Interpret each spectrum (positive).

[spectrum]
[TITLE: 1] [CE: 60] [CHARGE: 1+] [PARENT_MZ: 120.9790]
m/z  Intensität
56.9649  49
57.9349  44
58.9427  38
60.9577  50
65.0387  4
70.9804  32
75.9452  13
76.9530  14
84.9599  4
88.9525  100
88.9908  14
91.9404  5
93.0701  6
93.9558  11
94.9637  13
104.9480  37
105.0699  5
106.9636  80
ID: Reads as inorganic or metal-containing ion. (p = 0.80). Eluted at 617 s.

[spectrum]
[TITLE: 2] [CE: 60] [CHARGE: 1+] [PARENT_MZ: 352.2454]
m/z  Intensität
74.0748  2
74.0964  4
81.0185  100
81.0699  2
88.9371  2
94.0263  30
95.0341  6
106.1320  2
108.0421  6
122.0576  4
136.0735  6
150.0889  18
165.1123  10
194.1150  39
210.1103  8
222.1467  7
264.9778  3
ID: Ion C18H35NNaO4+, likely [M+Na]+ of C18H35NO4; structure open. (p = 0.77). Eluted at 615 s.
Assigned peaks: 222.1467 C11H21NNaO2+ (C7H14O2 lost) | 210.1103 C9H17NNaO3+ (C9H18O lost) | 194.1150 C9H17NNaO2+ (C9H18O2 lost) | 165.1123 C7H17O4+ (C11H18NNa lost) | 150.0889 C7H13NNaO+ | 136.0735 C6H11NNaO+ | 108.0421 C4H7NNaO+ | 95.0341 C2H7O4+ | 94.0263 C3H5NNaO+ | 81.0185 CH5O4+ | 74.0964 C4H12N+
Candidates for C18H35NO4 [M+Na]+, with the chance of each: CCCCCCCCC1OOC(CCCCCCCC(N)=O)O1 (in silico) (0.19) | something else (0.81)

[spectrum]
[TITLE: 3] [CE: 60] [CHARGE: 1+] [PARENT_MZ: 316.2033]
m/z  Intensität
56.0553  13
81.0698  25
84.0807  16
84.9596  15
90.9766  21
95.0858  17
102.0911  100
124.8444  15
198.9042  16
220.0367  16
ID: Tentatively the lipid FA 18:3 amide (C18H31NO, [M+K]+). This ion alone may not settle the call. (p = 0.68). Eluted at 616 s.
Assigned peaks: 102.0911 C5H12NO+ | 95.0858 C7H11+ | 84.0807 C5H10N+ | 81.0698 C6H9+

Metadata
Organism: Quercus ilex
Instrument: Thermo Q Exactive Orbitrap
Study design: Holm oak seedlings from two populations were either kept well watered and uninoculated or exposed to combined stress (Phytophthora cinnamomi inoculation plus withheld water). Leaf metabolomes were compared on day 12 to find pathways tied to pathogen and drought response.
This injection: material: leaf; time: day 12; method: positive mode; treatment: control (watered, not inoculated); chromatography: Reversed phase; ACQUITY UPLC BEH C18 (100 x 2.1mm,1.7um)
Data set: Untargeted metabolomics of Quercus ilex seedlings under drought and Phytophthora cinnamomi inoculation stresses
